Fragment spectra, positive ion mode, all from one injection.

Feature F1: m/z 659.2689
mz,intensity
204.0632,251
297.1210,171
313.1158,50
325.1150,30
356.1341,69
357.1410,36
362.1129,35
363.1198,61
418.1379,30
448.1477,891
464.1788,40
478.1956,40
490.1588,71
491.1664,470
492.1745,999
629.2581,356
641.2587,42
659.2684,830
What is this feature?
Ion formula probably C35H39N4O9+. This scan alone may not settle the call. Retention time: 5.1 min.

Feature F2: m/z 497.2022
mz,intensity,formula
69.0342,999,C4H5O+
81.0345,69,C5H5O+
85.0290,238,C4H5O2+
105.0187,127,C3H5O4+
109.0287,267,C6H5O2+
127.0391,430,C6H7O3+
145.0495,147,C6H9O4+
151.0751,206,C9H11O2+
159.0291,162,C6H7O5+
163.1118,398,C11H15O+
185.1336,94,C14H17+
189.1279,87,C13H17O+
203.1438,94,C14H19O+
205.1230,78,C13H17O2+
213.1273,289,C15H17O+
231.0500,103,C9H11O7+
231.1381,370,C15H19O2+
497.1987,154,precursor
Which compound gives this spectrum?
Ion formula probably C24H33O11+. Estimated probability 0.85. Retention time: 5.1 min.

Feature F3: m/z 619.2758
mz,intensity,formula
164.0704,25,
182.0811,58,C9H12NO3+
196.0970,167,C10H14NO3+
261.0872,148,C13H13N2O4+
301.1175,54,
313.0817,55,C16H13N2O5+
317.1498,310,C17H21N2O4+
398.1720,74,C21H24N3O5+
406.1779,36,
408.1902,31,
434.1720,115,C24H24N3O5+
450.1672,36,
452.1817,999,C24H26N3O6+
482.1922,499,C25H28N3O7+
571.2568,46,C32H35N4O6+ loss of CH4O2
589.2659,390,C32H37N4O7+ loss of CH2O
601.2640,33,
619.2776,792,precursor
What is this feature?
Ion C33H39N4O8+, likely [M+H]+ of C33H38N4O8; structure open. Estimated probability 0.70. Retention time: 5.1 min.

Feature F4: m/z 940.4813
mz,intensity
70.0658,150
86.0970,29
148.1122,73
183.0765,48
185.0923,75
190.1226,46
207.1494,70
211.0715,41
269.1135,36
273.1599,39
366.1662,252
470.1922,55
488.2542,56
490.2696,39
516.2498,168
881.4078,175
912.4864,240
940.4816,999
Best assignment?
Mass differences fit CO to 912.4864, C3H9N to 881.4078. Low-mass fragments fit 148.1122 C10H14N+, 86.0970 C5H12N+. Retention time: 5.2 min.

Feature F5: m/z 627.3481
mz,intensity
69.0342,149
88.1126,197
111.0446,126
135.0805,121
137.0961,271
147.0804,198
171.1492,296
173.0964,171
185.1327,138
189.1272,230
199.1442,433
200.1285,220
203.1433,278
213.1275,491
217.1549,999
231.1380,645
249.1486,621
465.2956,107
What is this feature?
Ranked ion formulas (unconfirmed): C31H51N2O11+ 0.12. Mass differences fit C6H10O5 to 465.2956. Low-mass fragments fit 171.1492 C9H19N2O+, 147.0804 C10H11O+, 137.0961 C9H13O+, 135.0805 C9H11O+, 111.0446 C6H7O2+, 88.1126 C5H14N+. Retention time: 5.2 min.

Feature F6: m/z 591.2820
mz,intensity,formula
122.0966,233,C8H12N+
133.0867,13,
138.0920,14,
148.0759,112,C9H10NO+
184.0602,75,C8H10NO4+
261.0872,20,
303.1354,15,
313.1181,106,C17H17N2O4+
314.1264,23,
315.1343,49,C17H19N2O4+
331.1288,999,C17H19N2O5+
332.1363,19,
333.1448,38,
436.1880,12,
454.1926,14,
470.2316,15,
573.2706,35,
591.2815,63,precursor
Which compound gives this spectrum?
Ion C32H39N4O7+, likely [M+H]+ of C32H38N4O7; structure open. Estimated probability 0.83. Retention time: 5.3 min.

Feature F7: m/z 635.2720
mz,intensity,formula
122.0966,999,C8H12N+
181.0971,64,C9H13N2O2+
261.0864,71,
283.1434,65,
301.1189,60,C16H17N2O4+
424.1466,260,C31H20O2+•
436.1870,141,C24H26N3O5+
452.1843,56,
466.1599,200,
470.1917,110,C24H28N3O7+
571.2487,51,
573.2739,140,
587.2517,80,C32H35N4O7+ loss of CH4O2
589.2668,229,C32H37N4O7+ loss of CH2O2
591.2807,74,C32H39N4O7+ loss of CO2
599.2502,113,C33H35N4O7+ loss of 2 H2O
605.2600,203,C32H37N4O8+ loss of CH2O
617.2589,135,
Annotation?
Ion formula probably C33H39N4O9+. Estimated probability 0.79. Retention time: 5.3 min.

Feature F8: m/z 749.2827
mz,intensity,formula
245.0499,81,C6H13O10+
263.0614,38,
305.0724,54,C8H17O12+
405.1002,179,C14H22NaO12+
407.1169,85,C14H24NaO12+
415.0840,38,
489.1494,57,
507.1336,38,
525.1477,49,
527.1580,38,
551.1577,207,C20H32NaO16+
567.1539,999,C20H32NaO17+
569.1694,691,C20H34NaO17+
595.1483,60,C21H32NaO18+
611.1433,322,C21H32NaO19+
613.1587,465,C21H34NaO19+
705.2953,378,C30H50NaO17+ loss of CO2
749.2850,496,precursor
Annotation?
Ion C31H50NaO19+, likely [M+Na]+ of C31H50O19; structure open. Another ion of the same compound would help confirm this. Estimated probability 0.87. Retention time: 5.3 min.

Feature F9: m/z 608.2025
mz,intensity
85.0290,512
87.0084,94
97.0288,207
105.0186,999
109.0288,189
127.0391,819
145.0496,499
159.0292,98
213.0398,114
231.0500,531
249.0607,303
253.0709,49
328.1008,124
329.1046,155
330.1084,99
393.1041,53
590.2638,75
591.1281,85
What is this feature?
Ranked ion formulas (unconfirmed): C34H30N3O8+ 0.19. Low-mass fragments fit 159.0292 C6H7O5+, 145.0496 C6H9O4+, 127.0391 C6H7O3+, 109.0288 C6H5O2+, 105.0186 C3H5O4+, 97.0288 C5H5O2+, 85.0290 C4H5O2+. Retention time: 5.3 min.

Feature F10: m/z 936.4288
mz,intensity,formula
81.0704,44,C6H9+
85.0290,103,C4H5O2+
95.0860,67,C7H11+
105.0186,62,C3H5O4+
109.0290,46,C6H5O2+
109.1014,67,C8H13+
127.0391,99,C6H7O3+
145.0497,43,C6H9O4+
213.0396,44,C9H9O6+
231.0500,62,C9H11O7+
261.2209,102,C18H29O+
279.2319,879,C18H31O2+
297.2425,999,C18H33O3+
315.2525,107,C18H35O4+
333.2636,292,C18H37O5+
501.3017,40,C33H41O4+
527.2869,100,C27H43O10+
545.2938,40,
Annotation?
Ion formula probably C39H70NO24+. Estimated probability 0.58. Retention time: 5.3 min.

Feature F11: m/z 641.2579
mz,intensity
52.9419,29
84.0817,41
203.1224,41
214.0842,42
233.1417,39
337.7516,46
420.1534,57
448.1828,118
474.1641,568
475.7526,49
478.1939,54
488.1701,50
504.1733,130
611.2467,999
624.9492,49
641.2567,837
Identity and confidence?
Ion formula probably C33H38N4NaO8+. Another ion of the same compound would help confirm this. Retention time: 5.3 min.

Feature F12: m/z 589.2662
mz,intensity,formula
122.0963,17,
285.1233,12,
329.1133,345,C17H17N2O5+
406.1756,48,C23H24N3O4+
426.2014,12,
452.1818,999,C24H26N3O6+
589.2662,348,precursor
Best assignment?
Ion C32H37N4O7+, likely [M+H]+ of C32H36N4O7; structure open. This scan alone may not settle the call. Estimated probability 0.71. Retention time: 5.3 min.

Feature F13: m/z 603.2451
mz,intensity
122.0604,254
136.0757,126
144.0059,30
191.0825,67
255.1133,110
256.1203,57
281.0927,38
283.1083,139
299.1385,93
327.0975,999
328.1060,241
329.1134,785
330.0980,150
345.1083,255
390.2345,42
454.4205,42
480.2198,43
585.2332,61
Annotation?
Low-mass fragments fit 136.0757 C8H10NO+, 122.0604 C7H8NO+. Retention time: 5.3 min.

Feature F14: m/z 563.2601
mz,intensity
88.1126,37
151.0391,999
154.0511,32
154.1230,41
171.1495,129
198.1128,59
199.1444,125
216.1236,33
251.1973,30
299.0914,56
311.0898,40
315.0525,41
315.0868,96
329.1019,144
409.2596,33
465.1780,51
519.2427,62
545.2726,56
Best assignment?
Ranked ion formulas (unconfirmed): C28H39N2O10+ 0.35. Low-mass fragments fit 171.1495 C9H19N2O+. Retention time: 5.3 min.

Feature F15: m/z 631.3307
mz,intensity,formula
72.0815,58,
73.0993,50,
342.2397,74,
383.2751,78,
390.7681,76,
421.0885,69,
426.3338,68,
569.3270,86,
587.3416,613,C28H52NaO11+ loss of CO2
613.3211,214,C29H50NaO12+ loss of H2O
631.3310,999,precursor
Which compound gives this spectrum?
Ion C29H52NaO13+, likely [M+Na]+ of C29H52O13; structure open. Estimated probability 0.77. Retention time: 5.4 min.

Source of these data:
Organism listed for the study: Viridiplantae
Mass spectrometer: Orbitrap Fusion
Setting: botanical garden, adult live plants
Data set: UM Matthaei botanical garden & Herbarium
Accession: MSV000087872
